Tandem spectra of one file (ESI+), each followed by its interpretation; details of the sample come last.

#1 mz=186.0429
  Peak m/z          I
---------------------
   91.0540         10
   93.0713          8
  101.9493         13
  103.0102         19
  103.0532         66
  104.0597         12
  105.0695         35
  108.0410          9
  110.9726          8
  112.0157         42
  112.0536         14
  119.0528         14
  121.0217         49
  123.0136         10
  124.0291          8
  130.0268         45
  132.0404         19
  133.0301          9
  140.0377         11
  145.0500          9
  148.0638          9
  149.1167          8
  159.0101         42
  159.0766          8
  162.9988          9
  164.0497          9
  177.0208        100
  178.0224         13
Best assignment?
Neutral losses: CH2O2 to 140.0377. It comes off at 3.2 min.

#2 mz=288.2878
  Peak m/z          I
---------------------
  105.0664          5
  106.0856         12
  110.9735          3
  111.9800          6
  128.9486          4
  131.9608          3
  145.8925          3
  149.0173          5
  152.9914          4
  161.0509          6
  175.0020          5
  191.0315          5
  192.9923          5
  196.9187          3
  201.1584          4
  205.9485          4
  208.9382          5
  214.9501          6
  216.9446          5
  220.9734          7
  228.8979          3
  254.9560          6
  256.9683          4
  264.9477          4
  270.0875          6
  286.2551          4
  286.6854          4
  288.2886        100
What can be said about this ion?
Fragments with one fitting formula: 106.0856 C4H12NO2+. It comes off at 7.4 min.

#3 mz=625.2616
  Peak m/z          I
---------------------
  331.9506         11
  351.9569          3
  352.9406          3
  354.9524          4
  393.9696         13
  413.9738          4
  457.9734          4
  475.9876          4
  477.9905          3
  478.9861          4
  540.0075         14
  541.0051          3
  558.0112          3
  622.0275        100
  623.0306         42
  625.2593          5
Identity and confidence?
Tentative composition C36H37N2O8+. Some main peaks are unassigned, so the spectrum may be mixed. It comes off at 8.2 min.

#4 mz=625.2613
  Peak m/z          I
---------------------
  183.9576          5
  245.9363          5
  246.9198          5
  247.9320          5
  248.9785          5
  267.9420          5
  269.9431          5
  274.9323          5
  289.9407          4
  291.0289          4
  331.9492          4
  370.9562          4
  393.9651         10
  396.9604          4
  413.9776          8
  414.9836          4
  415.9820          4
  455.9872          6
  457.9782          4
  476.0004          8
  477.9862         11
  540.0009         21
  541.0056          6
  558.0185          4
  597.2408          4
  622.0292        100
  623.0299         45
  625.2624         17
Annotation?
Tentative composition C36H37N2O8+. Some main peaks are unassigned, so the spectrum may be mixed. It comes off at 9.2 min.

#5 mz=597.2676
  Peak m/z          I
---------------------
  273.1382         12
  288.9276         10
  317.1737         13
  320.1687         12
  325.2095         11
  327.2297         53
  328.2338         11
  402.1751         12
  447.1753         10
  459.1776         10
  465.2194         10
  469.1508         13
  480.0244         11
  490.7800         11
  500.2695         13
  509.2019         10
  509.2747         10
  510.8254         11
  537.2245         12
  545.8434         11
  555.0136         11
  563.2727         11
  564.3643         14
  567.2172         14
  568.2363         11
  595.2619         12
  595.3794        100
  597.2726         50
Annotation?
Neutral losses: H2S to 563.2727, C5H8O4 to 465.2194. It comes off at 10.0 min.

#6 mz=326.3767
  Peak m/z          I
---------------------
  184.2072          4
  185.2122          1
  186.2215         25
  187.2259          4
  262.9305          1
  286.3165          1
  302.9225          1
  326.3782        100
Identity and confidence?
[M]+ of C22H48N; a weak lead is Didecyl-dimethylammonium, CCCCCCCCCC[N+](C)(C)CCCCCCCCCC or something close to it. This scan alone may not settle the call. It comes off at 10.5 min.
Chance of each structure for C22H48N [M]+: Didecyl-dimethylammonium, CCCCCCCCCC[N+](C)(C)CCCCCCCCCC, p=31%; none of these, p=69%
Peaks: 184.2072 C12H26N+; 186.2215 C12H28N+; 326.3782 precursor

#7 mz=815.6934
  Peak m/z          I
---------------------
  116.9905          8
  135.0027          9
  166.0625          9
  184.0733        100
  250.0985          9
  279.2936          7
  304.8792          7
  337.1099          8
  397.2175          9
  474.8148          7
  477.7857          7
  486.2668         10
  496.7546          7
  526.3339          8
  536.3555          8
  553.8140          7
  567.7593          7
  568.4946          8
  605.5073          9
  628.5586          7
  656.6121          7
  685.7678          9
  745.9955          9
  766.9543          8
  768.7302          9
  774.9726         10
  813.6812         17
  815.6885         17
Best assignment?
Tentative composition C47H96N2O6P+. This scan alone may not settle the call. It comes off at 11.6 min.
Peaks: 166.0625 C5H13NO3P+; 605.5073 C33H70N2O5P+; 815.6885 precursor

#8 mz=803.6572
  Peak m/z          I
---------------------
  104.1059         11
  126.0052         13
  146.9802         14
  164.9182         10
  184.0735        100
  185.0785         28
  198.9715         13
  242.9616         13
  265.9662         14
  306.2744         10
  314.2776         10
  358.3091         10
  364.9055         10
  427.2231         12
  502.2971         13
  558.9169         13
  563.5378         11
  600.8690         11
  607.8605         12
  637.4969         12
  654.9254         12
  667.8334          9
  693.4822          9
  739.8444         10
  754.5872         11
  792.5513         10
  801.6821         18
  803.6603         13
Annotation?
Tentative composition C45H92N2O7P+. This scan alone may not settle the call. It comes off at 12.7 min.

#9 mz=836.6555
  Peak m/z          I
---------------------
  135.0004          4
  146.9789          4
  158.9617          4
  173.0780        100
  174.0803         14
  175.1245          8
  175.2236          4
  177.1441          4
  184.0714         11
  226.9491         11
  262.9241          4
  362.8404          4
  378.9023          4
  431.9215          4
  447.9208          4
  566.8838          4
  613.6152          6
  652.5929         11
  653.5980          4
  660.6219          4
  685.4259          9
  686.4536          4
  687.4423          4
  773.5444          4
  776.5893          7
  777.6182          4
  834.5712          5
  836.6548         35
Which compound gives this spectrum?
Tentatively the lipid HexCer 41:1;O3 (C47H91NO9, [M+Na]+). This ion alone may not settle the call. It comes off at 13.5 min.
Peaks: 173.0780 C6H14NaO4+; 613.6152 C39H81O4+; 660.6219 C41H83NNaO3+; 836.6548 precursor

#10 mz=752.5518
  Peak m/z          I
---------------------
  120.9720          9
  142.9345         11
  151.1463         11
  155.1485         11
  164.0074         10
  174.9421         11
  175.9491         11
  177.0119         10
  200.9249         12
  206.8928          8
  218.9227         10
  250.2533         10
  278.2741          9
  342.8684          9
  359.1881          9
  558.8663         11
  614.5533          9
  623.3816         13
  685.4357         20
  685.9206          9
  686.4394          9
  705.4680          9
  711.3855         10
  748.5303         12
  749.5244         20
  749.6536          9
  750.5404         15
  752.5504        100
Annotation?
Tentative composition C41H80NNaO7P+. This ion alone may not settle the call. It comes off at 13.7 min.

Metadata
Source given for the study: mixed oral bacterial isolates
Acquired on: maXis
Preparation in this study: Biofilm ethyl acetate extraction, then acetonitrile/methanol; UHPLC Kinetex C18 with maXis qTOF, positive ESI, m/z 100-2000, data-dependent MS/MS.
Material: biofilm extract
Project: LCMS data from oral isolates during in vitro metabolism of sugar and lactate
Keywords: oral bacteria
